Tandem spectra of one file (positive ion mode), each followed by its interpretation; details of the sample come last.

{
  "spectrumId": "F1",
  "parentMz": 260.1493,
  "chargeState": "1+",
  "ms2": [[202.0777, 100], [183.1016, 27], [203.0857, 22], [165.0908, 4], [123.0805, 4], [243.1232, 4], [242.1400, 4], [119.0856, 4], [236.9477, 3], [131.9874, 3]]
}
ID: Composition C12H22NO5+; not identified further. This scan alone may not settle the call. Some main peaks are unassigned, so the spectrum may be mixed. It comes off at 268 s.

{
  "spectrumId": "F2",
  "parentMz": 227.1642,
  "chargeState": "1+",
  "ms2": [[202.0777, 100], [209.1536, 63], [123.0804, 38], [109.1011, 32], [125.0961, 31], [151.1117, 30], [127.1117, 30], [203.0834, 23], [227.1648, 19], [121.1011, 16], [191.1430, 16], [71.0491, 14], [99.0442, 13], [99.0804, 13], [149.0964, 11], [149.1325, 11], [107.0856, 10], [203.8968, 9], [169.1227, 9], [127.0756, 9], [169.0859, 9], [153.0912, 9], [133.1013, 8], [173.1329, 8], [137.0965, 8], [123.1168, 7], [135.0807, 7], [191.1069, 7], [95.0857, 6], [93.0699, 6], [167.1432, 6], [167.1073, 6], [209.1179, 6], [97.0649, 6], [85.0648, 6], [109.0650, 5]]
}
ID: Ion C13H23O3+, likely [M+H]+ of C13H22O3; structure open. Estimated probability 0.96. It comes off at 268 s.
Peak assignments: 71.0491 = C4H7O+; 85.0648 = C5H9O+; 93.0699 = C7H9+; 95.0857 = C7H11+; 97.0649 = C6H9O+; 99.0442 = C5H7O2+; 99.0804 = C6H11O+; 107.0856 = C8H11+; 109.0650 = C7H9O+; 109.1011 = C8H13+; 121.1011 = C9H13+; 123.0804 = C8H11O+; 123.1168 = C9H15+; 125.0961 = C8H13O+; 127.0756 = C7H11O2+; 127.1117 = C8H15O+; 133.1013 = C10H13+ (loss of C3H10O3); 137.0965 = C9H13O+ (loss of C4H10O2); 149.0964 = C10H13O+ (loss of C3H10O2); 149.1325 = C11H17+ (loss of C2H6O3); 151.1117 = C10H15O+ (loss of C3H8O2); 153.0912 = C9H13O2+ (loss of C4H10O); 167.1073 = C10H15O2+ (loss of C3H8O); 167.1432 = C11H19O+ (loss of C2H4O2); 169.0859 = C9H13O3+ (loss of C4H10); 169.1227 = C10H17O2+ (loss of C3H6O); 173.1329 = C13H17+ (loss of 3 H2O); 191.1430 = C13H19O+ (loss of 2 H2O); 209.1536 = C13H21O2+ (loss of H2O); 227.1648 = precursor

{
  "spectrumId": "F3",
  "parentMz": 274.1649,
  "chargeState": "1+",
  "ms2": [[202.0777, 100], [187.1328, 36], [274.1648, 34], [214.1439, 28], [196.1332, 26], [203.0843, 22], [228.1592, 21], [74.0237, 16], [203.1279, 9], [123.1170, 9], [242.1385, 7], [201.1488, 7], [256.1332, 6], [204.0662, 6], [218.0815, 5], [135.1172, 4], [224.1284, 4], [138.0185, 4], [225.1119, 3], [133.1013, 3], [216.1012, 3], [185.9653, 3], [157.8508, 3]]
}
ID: Ion C13H24NO5+, likely [M+H]+ of C13H23NO5; structure open. Estimated probability 0.74. It comes off at 262 s.
Peak assignments: 74.0237 = C2H4NO2+; 123.1170 = C9H15+; 135.1172 = C10H15+; 187.1328 = C10H19O3+ (loss of C3H5NO2); 196.1332 = C11H18NO2+ (loss of C2H6O3); 201.1488 = C11H21O3+ (loss of C2H3NO2); 203.1279 = C10H19O4+ (loss of C3H5NO); 214.1439 = C11H20NO3+ (loss of C2H4O2); 224.1284 = C12H18NO3+ (loss of CH6O2); 228.1592 = C12H22NO3+ (loss of CH2O2); 242.1385 = C12H20NO4+ (loss of CH4O); 274.1648 = precursor

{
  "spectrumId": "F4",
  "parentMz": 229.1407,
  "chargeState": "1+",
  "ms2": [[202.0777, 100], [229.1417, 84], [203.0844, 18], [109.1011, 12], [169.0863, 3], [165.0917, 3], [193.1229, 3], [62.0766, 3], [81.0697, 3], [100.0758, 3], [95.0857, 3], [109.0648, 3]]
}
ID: Tentative composition C10H22NaO4+. This ion alone may not settle the call. Some main peaks are unassigned, so the spectrum may be mixed. It comes off at 261 s.

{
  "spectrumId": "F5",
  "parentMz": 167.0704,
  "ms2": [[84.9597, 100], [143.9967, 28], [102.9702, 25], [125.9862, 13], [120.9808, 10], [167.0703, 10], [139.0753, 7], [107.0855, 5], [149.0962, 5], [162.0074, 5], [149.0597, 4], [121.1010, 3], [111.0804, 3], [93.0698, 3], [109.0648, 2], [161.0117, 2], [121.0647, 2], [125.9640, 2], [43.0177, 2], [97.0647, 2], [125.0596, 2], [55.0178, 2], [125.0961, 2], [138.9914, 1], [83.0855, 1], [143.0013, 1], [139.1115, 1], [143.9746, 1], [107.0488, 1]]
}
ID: Ion C9H11O3+, likely [M+H]+ of C9H10O3; structure open. Some main peaks are unassigned, so the spectrum may be mixed. It comes off at 263 s.

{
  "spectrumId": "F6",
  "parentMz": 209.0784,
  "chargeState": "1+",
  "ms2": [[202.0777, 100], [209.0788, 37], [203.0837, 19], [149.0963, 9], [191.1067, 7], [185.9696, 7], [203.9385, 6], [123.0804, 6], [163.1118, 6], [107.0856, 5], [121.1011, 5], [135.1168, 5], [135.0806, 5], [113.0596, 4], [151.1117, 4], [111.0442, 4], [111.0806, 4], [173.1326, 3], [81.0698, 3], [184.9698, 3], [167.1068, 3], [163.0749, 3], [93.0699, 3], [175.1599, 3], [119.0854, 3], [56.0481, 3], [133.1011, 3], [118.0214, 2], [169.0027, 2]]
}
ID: Fragments with one fitting formula: 123.0804 C8H11O+, 107.0856 C8H11+. No formula scored well. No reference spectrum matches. It comes off at 263 s.

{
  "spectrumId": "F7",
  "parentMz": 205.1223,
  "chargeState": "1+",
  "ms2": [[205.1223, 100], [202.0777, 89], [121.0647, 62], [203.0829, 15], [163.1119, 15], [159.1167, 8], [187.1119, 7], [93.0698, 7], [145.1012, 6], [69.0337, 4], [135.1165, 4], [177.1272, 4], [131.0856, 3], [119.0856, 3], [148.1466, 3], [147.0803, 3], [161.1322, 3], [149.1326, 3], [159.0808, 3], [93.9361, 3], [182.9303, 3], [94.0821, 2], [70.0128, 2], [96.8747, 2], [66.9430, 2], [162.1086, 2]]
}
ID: Composition C13H17O2+; not identified further. It comes off at 267 s.

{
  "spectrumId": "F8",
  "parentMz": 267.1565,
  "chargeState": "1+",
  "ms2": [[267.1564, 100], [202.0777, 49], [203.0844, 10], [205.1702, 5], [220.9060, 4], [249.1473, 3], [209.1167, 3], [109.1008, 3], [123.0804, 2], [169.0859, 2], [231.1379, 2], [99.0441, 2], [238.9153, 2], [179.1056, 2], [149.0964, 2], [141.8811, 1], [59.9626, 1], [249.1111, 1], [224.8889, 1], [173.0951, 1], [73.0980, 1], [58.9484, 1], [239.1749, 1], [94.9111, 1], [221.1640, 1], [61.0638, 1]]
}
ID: Tentative composition C13H24NaO4+. This spectrum alone may not be enough to confirm it. It comes off at 261 s.

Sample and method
Listed for the study as a whole: Synechococcus, environmental samples
Instrument: Orbitrap Exploris 480
Preparation in this study: Seawater DOM extracted by PPL SPE, mixed with Synechococcus methanol extract, redissolved in 50% methanol. Hypersil Gold C18 column, water/acetonitrile with 0.1% formic acid gradient, Orbitrap Exploris 480, HESI positive mode, MS2 DDA.
Method: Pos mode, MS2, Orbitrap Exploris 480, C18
Material: algal extract only
Dataset: DOM Interlab Ring Trial LCMS - Lab 26
Tags: LCMS, DOM, Algal, Interlab
